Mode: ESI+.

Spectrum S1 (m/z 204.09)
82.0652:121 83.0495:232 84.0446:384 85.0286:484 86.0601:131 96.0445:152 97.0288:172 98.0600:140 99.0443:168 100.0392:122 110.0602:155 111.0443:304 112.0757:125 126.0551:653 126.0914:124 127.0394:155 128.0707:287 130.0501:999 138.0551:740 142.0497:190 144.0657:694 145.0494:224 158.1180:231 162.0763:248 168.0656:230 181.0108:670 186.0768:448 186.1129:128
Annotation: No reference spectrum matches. Formula: undetermined. Fragments with one fitting formula: 138.0551 C7H8NO2+, 126.0914 C7H12NO+, 112.0757 C6H10NO+, 110.0602 C6H8NO+, 98.0600 C5H8NO+, 96.0445 C5H6NO+, 86.0601 C4H8NO+, 84.0446 C4H6NO+, 83.0495 C5H7O+, 82.0652 C5H8N+. Commonly read as 84.0446 (glutamate or glutamine fragment), though other structures fit. RT = 66 s

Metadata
Source given for the study: environmental samples
Mass spectrometer: Q Exactive
Preparation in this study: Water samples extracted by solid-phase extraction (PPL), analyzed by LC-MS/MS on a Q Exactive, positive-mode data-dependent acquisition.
This injection: material: reef seawater dissolved organic matter (PPL extract); setting: coral reef, Moorea; extract: solid-phase extraction (PPL)
Project: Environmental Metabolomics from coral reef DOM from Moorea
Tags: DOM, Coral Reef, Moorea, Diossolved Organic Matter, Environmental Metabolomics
